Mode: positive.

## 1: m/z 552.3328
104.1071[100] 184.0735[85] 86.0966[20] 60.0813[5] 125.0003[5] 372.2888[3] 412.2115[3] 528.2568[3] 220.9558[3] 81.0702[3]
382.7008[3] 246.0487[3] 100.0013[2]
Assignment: Tentatively the lipid LPC 18:2;O2 (C26H50NO9P, [M+H]+). (p = 0.91). Eluted at 8.5 min.
Peaks: 184.0735 C5H15NO4P+; 125.0003 C2H6O4P+; 104.1071 C5H14NO+; 86.0966 C5H12N+; 60.0813 C3H10N+

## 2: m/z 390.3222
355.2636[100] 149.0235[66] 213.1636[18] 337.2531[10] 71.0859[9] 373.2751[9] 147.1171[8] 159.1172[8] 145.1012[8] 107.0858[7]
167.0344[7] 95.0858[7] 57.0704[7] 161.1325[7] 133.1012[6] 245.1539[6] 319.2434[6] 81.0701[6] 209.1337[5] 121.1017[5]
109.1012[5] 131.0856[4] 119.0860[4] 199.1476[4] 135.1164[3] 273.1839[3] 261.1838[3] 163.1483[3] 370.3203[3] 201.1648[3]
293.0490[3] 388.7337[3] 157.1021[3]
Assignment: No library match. No confident formula. Small ions: 161.1325 C12H17+, 159.1172 C12H15+, 147.1171 C11H15+, 145.1012 C11H13+, 133.1012 C10H13+, 121.1017 C9H13+, 107.0858 C8H11+, 95.0858 C7H11+, 81.0701 C6H9+, 71.0859 C5H11+, 57.0704 C4H9+. Eluted at 9.4 min.

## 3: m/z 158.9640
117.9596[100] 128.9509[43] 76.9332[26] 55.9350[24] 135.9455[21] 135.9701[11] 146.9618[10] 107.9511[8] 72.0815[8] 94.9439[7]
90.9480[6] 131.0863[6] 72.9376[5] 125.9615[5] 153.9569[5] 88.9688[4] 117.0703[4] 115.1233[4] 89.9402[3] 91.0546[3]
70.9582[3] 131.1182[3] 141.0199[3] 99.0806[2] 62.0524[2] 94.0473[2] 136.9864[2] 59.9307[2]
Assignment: Likely inorganic or metal-containing ion. (p = 0.80). Eluted at 9.5 min.

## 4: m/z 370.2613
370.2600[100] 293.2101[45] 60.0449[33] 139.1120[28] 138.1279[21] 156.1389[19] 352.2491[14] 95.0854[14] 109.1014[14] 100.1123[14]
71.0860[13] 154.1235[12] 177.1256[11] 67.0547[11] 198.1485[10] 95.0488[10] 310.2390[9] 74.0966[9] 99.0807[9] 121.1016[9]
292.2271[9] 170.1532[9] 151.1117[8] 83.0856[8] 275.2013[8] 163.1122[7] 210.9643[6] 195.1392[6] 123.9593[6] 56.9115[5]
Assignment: Ion formula C20H36NO5+; adduct and structure open. (p = 0.94). Eluted at 9.9 min.
Peaks: 370.2600 C20H36NO5+ precursor; 352.2491 C20H34NO4+ loss of H2O; 310.2390 C18H32NO3+ loss of C2H4O2; 292.2271 C18H30NO2+ loss of C2H6O3; 275.2013 C18H27O2+ loss of C2H9NO3; 198.1485 C11H20NO2+; 195.1392 C12H19O2+; 170.1532 C10H20NO+; 163.1122 C11H15O+; 156.1389 C9H18NO+; 154.1235 C9H16NO+; 151.1117 C10H15O+; 139.1120 C9H15O+; 138.1279 C9H16N+; 121.1016 C9H13+; 109.1014 C8H13+; 100.1123 C6H14N+; 99.0807 C6H11O+; 95.0854 C7H11+; 95.0488 C6H7O+; 83.0856 C6H11+; 74.0966 C4H12N+; 71.0860 C5H11+; 67.0547 C5H7+; 60.0449 C2H6NO+

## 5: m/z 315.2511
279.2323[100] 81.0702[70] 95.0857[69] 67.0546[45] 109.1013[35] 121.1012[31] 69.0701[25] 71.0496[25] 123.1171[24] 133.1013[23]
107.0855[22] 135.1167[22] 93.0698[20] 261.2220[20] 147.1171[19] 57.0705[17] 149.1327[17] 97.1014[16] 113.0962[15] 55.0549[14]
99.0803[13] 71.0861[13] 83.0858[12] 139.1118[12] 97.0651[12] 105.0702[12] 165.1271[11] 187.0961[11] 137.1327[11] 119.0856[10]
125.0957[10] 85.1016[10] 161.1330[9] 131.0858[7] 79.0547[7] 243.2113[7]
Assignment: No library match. No confident formula. Small ions: 139.1118 C9H15O+, 113.0962 C7H13O+, 109.1013 C8H13+, 107.0855 C8H11+, 105.0702 C8H9+, 99.0803 C6H11O+, 97.1014 C7H13+, 97.0651 C6H9O+, 95.0857 C7H11+, 93.0698 C7H9+, 85.1016 C6H13+, 83.0858 C6H11+, 81.0702 C6H9+, 79.0547 C6H7+, 71.0861 C5H11+, 71.0496 C4H7O+, 69.0701 C5H9+, 67.0546 C5H7+, 57.0705 C4H9+, 55.0549 C4H7+. Eluted at 10.5 min.

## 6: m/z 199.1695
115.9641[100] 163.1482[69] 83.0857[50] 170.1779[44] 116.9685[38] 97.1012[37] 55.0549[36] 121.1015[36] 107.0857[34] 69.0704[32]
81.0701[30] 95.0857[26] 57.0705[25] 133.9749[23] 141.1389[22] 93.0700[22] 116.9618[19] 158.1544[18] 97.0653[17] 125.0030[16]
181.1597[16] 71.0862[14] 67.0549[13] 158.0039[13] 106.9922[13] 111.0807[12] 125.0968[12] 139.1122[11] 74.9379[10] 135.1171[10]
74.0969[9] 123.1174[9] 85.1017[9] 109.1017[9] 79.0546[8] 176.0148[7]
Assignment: Ion formula C12H23O2+; adduct and structure open. (p = 1.00). Eluted at 10.8 min.
Peaks: 181.1597 C12H21O+ loss of H2O; 163.1482 C12H19+ loss of 2 H2O; 139.1122 C9H15O+ loss of C3H8O; 135.1171 C10H15+ loss of C2H8O2; 125.0968 C8H13O+ loss of C4H10O; 123.1174 C9H15+ loss of C3H8O2; 121.1015 C9H13+ loss of C3H10O2; 111.0807 C7H11O+ loss of C5H12O; 109.1017 C8H13+ loss of C4H10O2; 107.0857 C8H11+ loss of C4H12O2; 97.1012 C7H13+; 97.0653 C6H9O+; 95.0857 C7H11+; 93.0700 C7H9+; 85.1017 C6H13+; 83.0857 C6H11+; 81.0701 C6H9+; 79.0546 C6H7+; 71.0862 C5H11+; 69.0704 C5H9+; 67.0549 C5H7+; 57.0705 C4H9+; 55.0549 C4H7+
Candidates, with the chance of each: 5-Dodecanolide, CCCCCCCC1CCCC(=O)O1 as [M+H]+: 9%; 3-hydroxylauric acid, CCCCCCCCCC(O)CC(=O)O as [M+H-H2O]+: 6%; 12-Hydroxy lauric acid, O=C(O)CCCCCCCCCCCO as [M+H-H2O]+: 4%; not listed: 81%

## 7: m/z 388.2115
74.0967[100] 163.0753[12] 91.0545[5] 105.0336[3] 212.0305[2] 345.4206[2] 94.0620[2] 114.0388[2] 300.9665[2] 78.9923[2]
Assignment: Best ion formula, uncertain: C22H30NO5+. A better scan would help confirm this. (p = 0.88). Eluted at 11.2 min.
Peaks: 163.0753 C10H11O2+; 91.0545 C7H7+; 74.0967 C4H12N+

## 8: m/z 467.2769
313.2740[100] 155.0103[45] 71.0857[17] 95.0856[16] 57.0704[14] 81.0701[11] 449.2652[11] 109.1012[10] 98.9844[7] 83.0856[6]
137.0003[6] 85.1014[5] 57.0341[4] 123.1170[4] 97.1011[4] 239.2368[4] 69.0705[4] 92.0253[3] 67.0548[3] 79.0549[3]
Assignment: Best ion formula, uncertain: C22H44O8P+. (p = 0.68). Eluted at 11.2 min.
Peaks: 449.2652 C22H42O7P+ loss of H2O; 313.2740 C19H37O3+; 155.0103 C3H8O5P+; 137.0003 C3H6O4P+; 123.1170 C9H15+; 109.1012 C8H13+; 98.9844 H4O4P+; 95.0856 C7H11+; 85.1014 C6H13+; 83.0856 C6H11+; 81.0701 C6H9+; 71.0857 C5H11+; 57.0704 C4H9+; 57.0341 C3H5O+

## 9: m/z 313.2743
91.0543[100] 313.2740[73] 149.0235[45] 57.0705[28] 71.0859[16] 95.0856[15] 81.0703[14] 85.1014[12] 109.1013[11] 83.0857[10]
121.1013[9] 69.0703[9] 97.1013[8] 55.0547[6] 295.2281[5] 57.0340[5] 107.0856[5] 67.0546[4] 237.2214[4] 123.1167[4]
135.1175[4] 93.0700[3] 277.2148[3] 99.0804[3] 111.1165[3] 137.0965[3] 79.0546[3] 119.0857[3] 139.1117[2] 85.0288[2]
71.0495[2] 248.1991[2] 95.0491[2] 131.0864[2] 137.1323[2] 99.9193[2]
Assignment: Tentatively the lipid MG 16:0 (C19H38O4, [M+H-H2O]+). (p = 0.55). Eluted at 11.2 min.
Peaks: 313.2740 C19H37O3+ precursor; 237.2214 C16H29O+ loss of C3H8O2; 121.1013 C9H13+; 109.1013 C8H13+; 107.0856 C8H11+; 97.1013 C7H13+; 95.0856 C7H11+; 91.0543 C7H7+; 85.1014 C6H13+; 83.0857 C6H11+; 81.0703 C6H9+; 71.0859 C5H11+; 69.0703 C5H9+; 67.0546 C5H7+; 57.0705 C4H9+; 57.0340 C3H5O+; 55.0547 C4H7+

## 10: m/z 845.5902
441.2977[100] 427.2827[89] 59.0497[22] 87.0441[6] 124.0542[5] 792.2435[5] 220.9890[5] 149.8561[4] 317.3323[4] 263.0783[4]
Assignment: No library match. No confident formula. Small ions: 87.0441 C4H7O2+, 59.0497 C3H7O+. Eluted at 12.6 min.

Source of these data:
Mass spectrometer: Q Exactive
Material: Burger
Extract: methanol-water 1:1
Method: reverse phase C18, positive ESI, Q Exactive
Data set: Burger ingredients common human diet
MassIVE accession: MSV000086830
